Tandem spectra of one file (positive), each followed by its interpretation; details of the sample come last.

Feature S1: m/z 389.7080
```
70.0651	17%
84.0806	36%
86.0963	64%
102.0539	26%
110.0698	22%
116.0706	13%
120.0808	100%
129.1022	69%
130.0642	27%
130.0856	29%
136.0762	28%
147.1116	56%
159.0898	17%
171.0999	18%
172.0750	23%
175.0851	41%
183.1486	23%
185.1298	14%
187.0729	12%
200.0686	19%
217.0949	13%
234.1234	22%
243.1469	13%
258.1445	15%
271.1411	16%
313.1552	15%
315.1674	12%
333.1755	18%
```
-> Small ions: 129.1022 C6H13N2O+, 120.0808 C8H10N+, 116.0706 C5H10NO2+, 86.0963 C5H12N+, 84.0806 C5H10N+, 70.0651 C4H8N+. Often a marker: 120.0808 (phenylalanine immonium), 86.0963 (leucine or isoleucine immonium), 84.0806 (lysine or pipecolate immonium); isomers are possible. Elutes at 3.3 min.

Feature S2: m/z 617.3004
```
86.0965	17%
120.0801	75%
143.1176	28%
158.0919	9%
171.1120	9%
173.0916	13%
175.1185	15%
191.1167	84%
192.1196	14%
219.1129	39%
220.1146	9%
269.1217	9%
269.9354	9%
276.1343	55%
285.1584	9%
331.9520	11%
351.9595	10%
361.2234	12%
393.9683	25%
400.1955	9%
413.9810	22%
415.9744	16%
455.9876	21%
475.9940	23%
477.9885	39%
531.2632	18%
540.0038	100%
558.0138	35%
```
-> Small ions: 173.0916 C7H13N2O3+, 158.0919 C6H12N3O2+, 143.1176 C7H15N2O+, 120.0801 C8H10N+, 86.0965 C5H12N+. Often a marker: 120.0801 (phenylalanine immonium), 86.0965 (leucine or isoleucine immonium); isomers are possible. Elutes at 3.3 min.

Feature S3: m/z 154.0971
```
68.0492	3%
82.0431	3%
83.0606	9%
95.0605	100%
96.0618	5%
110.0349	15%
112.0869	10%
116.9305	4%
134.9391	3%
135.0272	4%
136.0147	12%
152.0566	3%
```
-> Tentatively N-Acetylhistamine, CC(=O)NCCc1c[nH]cn1 or a related isomer (C7H11N3O, [M+H]+). Elutes at 0.4 min.
Structure candidates for C7H11N3O [M+H]+, most likely first: N-Acetylhistamine, CC(=O)NCCc1c[nH]cn1 0.47 | not listed 0.53
Peak formulas, by exact mass: 112.0869: C5H10N3+ loss of C2H2O | 110.0349: C4H4N3O+ loss of C3H8 | 95.0605: C5H7N2+ loss of C2H5NO | 83.0606: C4H7N2+ loss of C3H5NO

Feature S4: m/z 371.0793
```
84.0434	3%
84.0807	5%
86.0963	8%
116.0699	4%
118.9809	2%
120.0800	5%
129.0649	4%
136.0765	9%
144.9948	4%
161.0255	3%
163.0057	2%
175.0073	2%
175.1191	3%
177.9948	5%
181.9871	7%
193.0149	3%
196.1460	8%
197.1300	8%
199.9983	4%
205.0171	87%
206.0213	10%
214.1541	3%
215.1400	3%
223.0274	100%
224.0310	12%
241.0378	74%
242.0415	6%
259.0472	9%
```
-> Tentative composition C19H16ClN2O4+. This scan alone may not settle the call. Elutes at 3.4 min.
Peak formulas, by exact mass: 241.0378: C10H10ClN2O3+ | 223.0274: C10H8ClN2O2+ | 205.0171: C10H6ClN2O+ | 136.0765: C8H10NO+ | 129.0649: C5H9N2O2+ | 120.0800: C8H10N+ | 84.0807: C5H10N+

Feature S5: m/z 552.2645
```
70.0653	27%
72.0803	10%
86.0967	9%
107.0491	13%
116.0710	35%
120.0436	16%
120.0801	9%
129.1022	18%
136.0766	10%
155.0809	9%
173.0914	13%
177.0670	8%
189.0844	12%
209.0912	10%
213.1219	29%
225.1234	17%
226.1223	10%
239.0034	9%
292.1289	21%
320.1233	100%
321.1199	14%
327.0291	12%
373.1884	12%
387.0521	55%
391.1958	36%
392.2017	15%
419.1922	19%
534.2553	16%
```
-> Small ions: 173.0914 C7H13N2O3+, 129.1022 C6H13N2O+, 120.0801 C8H10N+, 116.0710 C5H10NO2+, 107.0491 C7H7O+, 86.0967 C5H12N+, 72.0803 C4H10N+, 70.0653 C4H8N+. Often a marker: 70.0653 (proline immonium); isomers are possible. Elutes at 3.4 min.

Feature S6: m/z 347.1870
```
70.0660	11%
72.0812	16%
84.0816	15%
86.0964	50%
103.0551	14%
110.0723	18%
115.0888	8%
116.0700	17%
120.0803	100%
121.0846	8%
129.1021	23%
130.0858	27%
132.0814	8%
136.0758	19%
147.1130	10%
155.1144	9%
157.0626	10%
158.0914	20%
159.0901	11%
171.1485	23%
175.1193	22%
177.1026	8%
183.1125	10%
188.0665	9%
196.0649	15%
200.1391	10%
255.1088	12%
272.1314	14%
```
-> Small ions: 147.1130 C6H15N2O2+, 136.0758 C8H10NO+, 130.0858 C6H12NO2+, 129.1021 C6H13N2O+, 120.0803 C8H10N+, 116.0700 C5H10NO2+, 86.0964 C5H12N+, 72.0812 C4H10N+. Often a marker: 136.0758 (tyrosine immonium), 120.0803 (phenylalanine immonium), 86.0964 (leucine or isoleucine immonium); isomers are possible. Elutes at 3.1 min.

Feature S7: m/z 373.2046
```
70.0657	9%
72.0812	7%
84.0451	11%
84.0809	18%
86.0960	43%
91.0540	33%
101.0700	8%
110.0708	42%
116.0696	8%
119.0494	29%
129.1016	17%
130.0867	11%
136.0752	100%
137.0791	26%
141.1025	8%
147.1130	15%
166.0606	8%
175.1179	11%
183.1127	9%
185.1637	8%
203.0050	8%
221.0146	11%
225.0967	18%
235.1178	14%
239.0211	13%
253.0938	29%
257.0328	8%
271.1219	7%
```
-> Small ions: 147.1130 C6H15N2O2+, 141.1025 C7H13N2O+, 136.0752 C8H10NO+, 130.0867 C6H12NO2+, 110.0708 C5H8N3+, 91.0540 C7H7+, 86.0960 C5H12N+, 84.0809 C5H10N+, 72.0812 C4H10N+, 70.0657 C4H8N+. Often a marker: 136.0752 (tyrosine immonium), 110.0708 (histidine immonium), 91.0540 (benzyl or tropylium); isomers are possible. Elutes at 3.1 min.

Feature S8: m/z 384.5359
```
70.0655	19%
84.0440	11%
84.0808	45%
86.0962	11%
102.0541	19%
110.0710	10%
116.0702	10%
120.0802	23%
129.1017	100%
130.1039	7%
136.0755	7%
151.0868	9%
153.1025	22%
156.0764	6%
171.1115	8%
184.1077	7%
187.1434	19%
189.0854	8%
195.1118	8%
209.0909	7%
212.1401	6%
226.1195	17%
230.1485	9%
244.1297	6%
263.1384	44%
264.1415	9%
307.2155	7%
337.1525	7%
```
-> Small ions: 156.0764 C6H10N3O2+, 153.1025 C8H13N2O+, 151.0868 C8H11N2O+, 136.0755 C8H10NO+, 120.0802 C8H10N+, 116.0702 C5H10NO2+, 110.0710 C5H8N3+, 86.0962 C5H12N+, 84.0808 C5H10N+, 84.0440 C4H6NO+, 70.0655 C4H8N+. Often a marker: 120.0802 (phenylalanine immonium), 84.0808 (lysine or pipecolate immonium), 70.0655 (proline immonium); isomers are possible. Elutes at 3.1 min.

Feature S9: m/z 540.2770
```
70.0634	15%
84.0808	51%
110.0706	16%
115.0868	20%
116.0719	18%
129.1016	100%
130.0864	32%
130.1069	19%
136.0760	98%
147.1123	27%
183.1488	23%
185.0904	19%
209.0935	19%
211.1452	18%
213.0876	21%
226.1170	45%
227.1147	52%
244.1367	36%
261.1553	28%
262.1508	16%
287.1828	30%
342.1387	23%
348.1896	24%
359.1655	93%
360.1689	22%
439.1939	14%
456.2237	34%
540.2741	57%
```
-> Small ions: 147.1123 C6H15N2O2+, 136.0760 C8H10NO+, 130.0864 C6H12NO2+, 115.0868 C5H11N2O+, 110.0706 C5H8N3+, 84.0808 C5H10N+. Often a marker: 136.0760 (tyrosine immonium), 110.0706 (histidine immonium), 84.0808 (lysine or pipecolate immonium); isomers are possible. Elutes at 3.0 min.

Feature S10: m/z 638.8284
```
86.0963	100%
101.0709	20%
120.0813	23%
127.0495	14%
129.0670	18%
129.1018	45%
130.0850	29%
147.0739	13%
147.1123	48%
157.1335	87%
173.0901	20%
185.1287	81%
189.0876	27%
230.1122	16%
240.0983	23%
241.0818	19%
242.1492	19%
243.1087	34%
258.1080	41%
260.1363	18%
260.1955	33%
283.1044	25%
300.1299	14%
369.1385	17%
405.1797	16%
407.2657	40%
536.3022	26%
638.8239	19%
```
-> Small ions: 157.1335 C8H17N2O+, 147.1123 C6H15N2O2+, 129.1018 C6H13N2O+, 127.0495 C5H7N2O2+, 120.0813 C8H10N+, 101.0709 C4H9N2O+, 86.0963 C5H12N+. Often a marker: 120.0813 (phenylalanine immonium), 86.0963 (leucine or isoleucine immonium); isomers are possible. Elutes at 3.4 min.

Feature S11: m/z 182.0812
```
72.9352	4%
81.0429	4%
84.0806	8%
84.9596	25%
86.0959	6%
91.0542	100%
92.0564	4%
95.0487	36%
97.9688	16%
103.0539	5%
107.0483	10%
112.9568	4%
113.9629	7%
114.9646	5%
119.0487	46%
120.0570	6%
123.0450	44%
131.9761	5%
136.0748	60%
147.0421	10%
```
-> [M+H]+ of C9H11NO3, probably Tyrosine, NC(Cc1ccc(O)cc1)C(=O)O. Class: Carboxylic acids and derivatives. Elutes at 0.5 min.
Structure candidates for C9H11NO3 [M+H]+, most likely first: Tyrosine, NC(Cc1ccc(O)cc1)C(=O)O 0.89 | not listed 0.11
Peak formulas, by exact mass: 136.0748: C8H10NO+ tyrosine immonium | 119.0487: C8H7O+ loss of CH5NO2 | 107.0483: C7H7O+ hydroxybenzyl | 103.0539: C8H7+ loss of CH5NO3 | 95.0487: C6H7O+ (piece *c1ccc(O)cc1) | 91.0542: C7H7+ benzyl/tropylium | 84.0806: C5H10N+ loss of C4H2O3

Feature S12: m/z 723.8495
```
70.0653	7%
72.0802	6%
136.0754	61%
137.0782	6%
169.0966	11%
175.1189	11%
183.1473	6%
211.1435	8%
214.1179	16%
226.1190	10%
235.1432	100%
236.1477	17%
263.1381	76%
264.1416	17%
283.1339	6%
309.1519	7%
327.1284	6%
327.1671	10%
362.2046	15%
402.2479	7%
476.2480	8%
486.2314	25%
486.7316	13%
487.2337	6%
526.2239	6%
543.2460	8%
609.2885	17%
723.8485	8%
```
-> Small ions: 136.0754 C8H10NO+, 72.0802 C4H10N+, 70.0653 C4H8N+. Often a marker: 136.0754 (tyrosine immonium); isomers are possible. Elutes at 3.3 min.

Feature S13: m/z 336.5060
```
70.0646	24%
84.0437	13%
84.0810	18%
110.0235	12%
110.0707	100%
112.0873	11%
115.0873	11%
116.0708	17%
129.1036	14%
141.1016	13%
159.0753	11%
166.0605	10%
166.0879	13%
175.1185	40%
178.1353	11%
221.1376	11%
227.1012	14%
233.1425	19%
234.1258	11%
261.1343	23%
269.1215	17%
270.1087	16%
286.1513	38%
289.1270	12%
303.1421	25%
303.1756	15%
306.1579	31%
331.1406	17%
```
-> Small ions: 116.0708 C5H10NO2+, 110.0707 C5H8N3+, 110.0235 C5H4NO2+, 84.0810 C5H10N+, 84.0437 C4H6NO+, 70.0646 C4H8N+. Often a marker: 110.0707 (histidine immonium), 84.0810 (lysine or pipecolate immonium), 70.0646 (proline immonium); isomers are possible. Elutes at 2.9 min.

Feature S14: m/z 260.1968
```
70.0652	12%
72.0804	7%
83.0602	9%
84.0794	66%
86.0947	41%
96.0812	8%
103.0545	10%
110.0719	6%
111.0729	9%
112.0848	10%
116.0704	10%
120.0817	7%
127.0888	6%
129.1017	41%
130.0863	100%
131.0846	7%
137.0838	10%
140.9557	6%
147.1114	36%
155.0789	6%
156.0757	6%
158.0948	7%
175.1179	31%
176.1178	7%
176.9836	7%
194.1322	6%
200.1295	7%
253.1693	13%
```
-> Ion C12H26N3O3+, likely [M+H]+ of C12H25N3O3; structure open. Elutes at 2.8 min.

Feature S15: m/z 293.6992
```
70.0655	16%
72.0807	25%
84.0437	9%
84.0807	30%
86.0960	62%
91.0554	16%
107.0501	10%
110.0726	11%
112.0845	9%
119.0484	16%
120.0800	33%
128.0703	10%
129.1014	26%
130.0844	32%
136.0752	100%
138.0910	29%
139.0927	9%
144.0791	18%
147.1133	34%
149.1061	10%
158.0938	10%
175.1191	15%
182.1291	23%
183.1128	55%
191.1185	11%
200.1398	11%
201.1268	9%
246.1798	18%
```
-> Small ions: 86.0960 C5H12N+, 84.0807 C5H10N+, 84.0437 C4H6NO+, 72.0807 C4H10N+, 70.0655 C4H8N+. Often a marker: 86.0960 (leucine or isoleucine immonium), 84.0807 (lysine or pipecolate immonium), 70.0655 (proline immonium); isomers are possible. Elutes at 3.1 min.

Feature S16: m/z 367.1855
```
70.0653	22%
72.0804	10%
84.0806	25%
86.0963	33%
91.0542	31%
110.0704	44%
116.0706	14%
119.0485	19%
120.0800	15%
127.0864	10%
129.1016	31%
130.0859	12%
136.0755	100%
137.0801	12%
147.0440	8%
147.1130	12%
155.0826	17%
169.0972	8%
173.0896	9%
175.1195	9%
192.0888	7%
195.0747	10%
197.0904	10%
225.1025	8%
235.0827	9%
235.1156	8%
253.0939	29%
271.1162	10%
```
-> Small ions: 169.0972 C8H13N2O2+, 147.1130 C6H15N2O2+, 136.0755 C8H10NO+, 130.0859 C6H12NO2+, 127.0864 C6H11N2O+, 120.0800 C8H10N+, 116.0706 C5H10NO2+, 91.0542 C7H7+, 86.0963 C5H12N+, 84.0806 C5H10N+, 72.0804 C4H10N+, 70.0653 C4H8N+. Often a marker: 136.0755 (tyrosine immonium), 91.0542 (benzyl or tropylium), 86.0963 (leucine or isoleucine immonium); isomers are possible. Elutes at 3.1 min.

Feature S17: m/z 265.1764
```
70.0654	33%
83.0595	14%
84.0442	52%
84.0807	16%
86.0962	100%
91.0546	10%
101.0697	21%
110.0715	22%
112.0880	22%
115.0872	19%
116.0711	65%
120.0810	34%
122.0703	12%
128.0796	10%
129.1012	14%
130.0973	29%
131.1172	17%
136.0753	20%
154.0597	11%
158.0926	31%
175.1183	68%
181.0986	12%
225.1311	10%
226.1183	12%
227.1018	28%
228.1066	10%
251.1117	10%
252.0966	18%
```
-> Small ions: 130.0973 C5H12N3O+, 116.0711 C5H10NO2+, 110.0715 C5H8N3+, 86.0962 C5H12N+, 84.0807 C5H10N+, 70.0654 C4H8N+. Often a marker: 110.0715 (histidine immonium), 86.0962 (leucine or isoleucine immonium), 84.0807 (lysine or pipecolate immonium); isomers are possible. Elutes at 2.9 min.

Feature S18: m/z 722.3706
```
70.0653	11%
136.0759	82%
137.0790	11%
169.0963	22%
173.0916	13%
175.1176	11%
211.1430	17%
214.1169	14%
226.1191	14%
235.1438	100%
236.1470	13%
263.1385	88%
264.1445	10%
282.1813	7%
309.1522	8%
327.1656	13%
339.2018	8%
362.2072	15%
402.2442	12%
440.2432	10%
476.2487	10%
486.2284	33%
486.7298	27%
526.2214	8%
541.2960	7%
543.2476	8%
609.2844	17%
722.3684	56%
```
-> Tentative composition C33H52N7O11+. This scan alone may not settle the call. Elutes at 3.3 min.
Peak formulas, by exact mass: 722.3684: C33H52N7O11+ (precursor) | 541.2960: C24H41N6O8+ | 440.2432: C26H34NO5+ | 309.1522: C9H21N6O6+ | 282.1813: C14H24N3O3+ | 263.1385: C14H19N2O3+ | 235.1438: C13H19N2O2+ | 226.1191: C10H16N3O3+ | 214.1169: C7H14N6O2+• | 173.0916: C7H13N2O3+ | 169.0963: C8H13N2O2+ | 136.0759: C8H10NO+ | 70.0653: C4H8N+

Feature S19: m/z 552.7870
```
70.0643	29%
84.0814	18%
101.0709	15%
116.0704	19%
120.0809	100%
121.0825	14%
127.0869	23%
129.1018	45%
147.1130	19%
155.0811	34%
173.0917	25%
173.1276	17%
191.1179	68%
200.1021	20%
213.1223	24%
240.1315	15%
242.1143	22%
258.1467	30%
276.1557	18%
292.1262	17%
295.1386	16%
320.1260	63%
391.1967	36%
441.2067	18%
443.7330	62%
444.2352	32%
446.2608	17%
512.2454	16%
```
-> Small ions: 173.0917 C7H13N2O3+, 155.0811 C7H11N2O2+, 147.1130 C6H15N2O2+, 129.1018 C6H13N2O+, 127.0869 C6H11N2O+, 120.0809 C8H10N+, 116.0704 C5H10NO2+, 101.0709 C4H9N2O+. Often a marker: 120.0809 (phenylalanine immonium); isomers are possible. Elutes at 3.2 min.

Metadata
Organism: Acinonyx jubatus
Acquired on: maXis
Preparation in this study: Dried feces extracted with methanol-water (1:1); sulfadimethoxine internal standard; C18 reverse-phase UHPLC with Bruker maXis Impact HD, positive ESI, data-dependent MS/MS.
Time: Pre-transition
Health: unhealthy
Treatment: diet change to new meat diet
Method: C18 positive ESI maXis
Material: feces
Title: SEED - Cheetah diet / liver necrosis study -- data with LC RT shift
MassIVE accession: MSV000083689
